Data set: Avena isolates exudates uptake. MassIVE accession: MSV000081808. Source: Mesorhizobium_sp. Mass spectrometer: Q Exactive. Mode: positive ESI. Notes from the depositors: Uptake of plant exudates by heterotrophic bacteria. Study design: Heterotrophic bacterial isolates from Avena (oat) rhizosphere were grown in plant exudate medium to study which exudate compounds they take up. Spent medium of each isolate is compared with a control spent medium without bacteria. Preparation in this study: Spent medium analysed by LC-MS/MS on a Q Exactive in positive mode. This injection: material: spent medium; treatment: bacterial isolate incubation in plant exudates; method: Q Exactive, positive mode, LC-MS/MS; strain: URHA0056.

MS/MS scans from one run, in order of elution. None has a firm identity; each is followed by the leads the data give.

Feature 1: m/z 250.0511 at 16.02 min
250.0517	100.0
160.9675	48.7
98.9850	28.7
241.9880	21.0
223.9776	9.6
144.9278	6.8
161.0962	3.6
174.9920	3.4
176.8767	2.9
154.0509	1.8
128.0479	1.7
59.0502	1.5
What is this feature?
Likely inorganic or metal-containing ion.

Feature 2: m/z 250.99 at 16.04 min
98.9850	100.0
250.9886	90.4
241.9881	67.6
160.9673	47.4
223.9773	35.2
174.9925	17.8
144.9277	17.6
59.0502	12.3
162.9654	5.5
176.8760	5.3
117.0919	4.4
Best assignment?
Likely inorganic or metal-containing ion.

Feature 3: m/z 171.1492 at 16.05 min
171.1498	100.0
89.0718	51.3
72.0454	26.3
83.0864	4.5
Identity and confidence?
Low-mass fragments fit 89.0718 C3H9N2O+, 83.0864 C6H11+.

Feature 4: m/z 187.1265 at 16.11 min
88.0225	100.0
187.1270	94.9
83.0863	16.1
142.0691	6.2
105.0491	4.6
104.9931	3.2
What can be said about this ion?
Low-mass fragments fit 83.0863 C6H11+.

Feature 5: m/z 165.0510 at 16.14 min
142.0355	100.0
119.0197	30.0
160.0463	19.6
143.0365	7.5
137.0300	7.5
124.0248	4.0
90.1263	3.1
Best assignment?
Probably not a sample metabolite as such: magnesium adduct ion, MgC6H9N2O2+.

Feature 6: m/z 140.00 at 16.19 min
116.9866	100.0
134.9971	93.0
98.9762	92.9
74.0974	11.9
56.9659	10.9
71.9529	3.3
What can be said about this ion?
Likely inorganic or metal-containing ion.

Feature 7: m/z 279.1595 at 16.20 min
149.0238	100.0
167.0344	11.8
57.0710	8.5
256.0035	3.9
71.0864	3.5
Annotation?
No annotation.

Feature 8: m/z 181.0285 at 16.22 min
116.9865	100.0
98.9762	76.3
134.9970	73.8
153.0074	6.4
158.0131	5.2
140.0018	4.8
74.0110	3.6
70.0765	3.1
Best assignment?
Probably not a sample metabolite as such: calcium adduct ion, CaC6H9N2O2+.

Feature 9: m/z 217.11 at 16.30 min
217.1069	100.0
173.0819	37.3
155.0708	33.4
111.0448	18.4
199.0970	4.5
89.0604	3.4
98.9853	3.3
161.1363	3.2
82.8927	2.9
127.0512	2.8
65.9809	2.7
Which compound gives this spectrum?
Low-mass fragments fit 173.0819 C8H13O4+.

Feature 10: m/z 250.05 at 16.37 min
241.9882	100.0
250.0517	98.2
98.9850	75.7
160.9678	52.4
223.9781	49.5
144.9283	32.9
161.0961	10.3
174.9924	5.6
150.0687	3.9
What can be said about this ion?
Likely inorganic or metal-containing ion.

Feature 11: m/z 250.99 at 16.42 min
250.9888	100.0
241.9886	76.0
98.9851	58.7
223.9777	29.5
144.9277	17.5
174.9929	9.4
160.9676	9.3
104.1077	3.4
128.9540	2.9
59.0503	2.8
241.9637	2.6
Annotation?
Likely inorganic or metal-containing ion.

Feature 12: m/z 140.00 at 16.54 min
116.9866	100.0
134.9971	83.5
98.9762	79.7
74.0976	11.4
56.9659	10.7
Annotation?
Likely inorganic or metal-containing ion.

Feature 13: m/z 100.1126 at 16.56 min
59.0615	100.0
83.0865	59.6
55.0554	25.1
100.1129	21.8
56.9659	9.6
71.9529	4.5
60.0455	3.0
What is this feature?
Unassigned.

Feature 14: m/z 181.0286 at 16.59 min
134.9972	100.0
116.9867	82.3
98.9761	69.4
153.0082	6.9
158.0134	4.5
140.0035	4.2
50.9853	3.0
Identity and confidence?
Probably not a sample metabolite as such: calcium adduct ion, CaC6H9N2O2+.

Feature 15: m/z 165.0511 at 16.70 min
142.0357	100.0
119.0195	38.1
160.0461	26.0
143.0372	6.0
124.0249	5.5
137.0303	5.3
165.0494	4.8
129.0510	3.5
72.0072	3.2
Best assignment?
Probably not a sample metabolite as such: magnesium adduct ion, MgC6H9N2O2+.

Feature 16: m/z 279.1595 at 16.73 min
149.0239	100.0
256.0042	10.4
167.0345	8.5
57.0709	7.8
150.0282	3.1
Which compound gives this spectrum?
Not annotated.

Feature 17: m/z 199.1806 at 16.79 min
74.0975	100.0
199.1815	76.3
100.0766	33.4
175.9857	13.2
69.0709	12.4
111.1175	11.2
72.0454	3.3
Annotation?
Low-mass fragments fit 111.1175 C8H15+, 100.0766 C5H10NO+.

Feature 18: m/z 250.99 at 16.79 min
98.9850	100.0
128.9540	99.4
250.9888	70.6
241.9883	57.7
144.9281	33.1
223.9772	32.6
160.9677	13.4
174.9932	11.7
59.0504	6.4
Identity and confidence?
Likely inorganic or metal-containing ion.

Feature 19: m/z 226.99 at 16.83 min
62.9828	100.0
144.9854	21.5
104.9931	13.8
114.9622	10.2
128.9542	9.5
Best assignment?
Likely inorganic or metal-containing ion.

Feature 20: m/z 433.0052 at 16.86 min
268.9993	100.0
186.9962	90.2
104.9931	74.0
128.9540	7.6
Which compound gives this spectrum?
Probably not a sample metabolite as such: salt cluster ion, C10H15O10Na6+.

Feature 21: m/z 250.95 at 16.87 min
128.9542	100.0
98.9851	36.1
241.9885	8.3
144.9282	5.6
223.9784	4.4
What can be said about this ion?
Likely inorganic or metal-containing ion.

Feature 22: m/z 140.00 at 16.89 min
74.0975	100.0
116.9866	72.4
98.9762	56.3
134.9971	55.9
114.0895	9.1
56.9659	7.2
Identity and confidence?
Likely inorganic or metal-containing ion.

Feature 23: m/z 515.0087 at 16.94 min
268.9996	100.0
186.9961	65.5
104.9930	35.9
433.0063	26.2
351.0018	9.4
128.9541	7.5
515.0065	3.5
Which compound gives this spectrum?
Probably not a sample metabolite as such: salt cluster ion, C12H18O12Na7+.

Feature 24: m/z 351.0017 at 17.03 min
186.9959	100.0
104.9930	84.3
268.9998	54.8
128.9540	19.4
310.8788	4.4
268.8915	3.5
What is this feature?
Probably not a sample metabolite as such: salt cluster ion, C8H12O8Na5+.

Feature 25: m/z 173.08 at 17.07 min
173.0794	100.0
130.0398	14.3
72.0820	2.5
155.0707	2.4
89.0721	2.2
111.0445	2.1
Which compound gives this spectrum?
Low-mass fragments fit 155.0707 C8H11O3+, 111.0445 C6H7O2+.

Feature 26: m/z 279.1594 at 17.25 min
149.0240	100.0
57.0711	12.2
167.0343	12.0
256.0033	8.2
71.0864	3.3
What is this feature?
Unassigned.

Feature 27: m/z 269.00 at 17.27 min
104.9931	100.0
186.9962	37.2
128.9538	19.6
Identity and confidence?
Probably not a sample metabolite as such: salt cluster ion, C6H9O6Na4+. This scan alone may not settle the call.

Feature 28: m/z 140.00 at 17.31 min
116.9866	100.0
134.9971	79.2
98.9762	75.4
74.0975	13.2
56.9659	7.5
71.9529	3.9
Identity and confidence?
Likely inorganic or metal-containing ion.

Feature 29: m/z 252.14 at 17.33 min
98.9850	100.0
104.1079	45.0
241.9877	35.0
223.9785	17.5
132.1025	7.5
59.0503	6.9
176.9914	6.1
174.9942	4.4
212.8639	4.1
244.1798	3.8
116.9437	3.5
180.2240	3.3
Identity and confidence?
Low-mass fragments fit 132.1025 C6H14NO2+, 104.1079 C5H14NO+. Often a marker: 104.1079 (choline); isomers are possible.
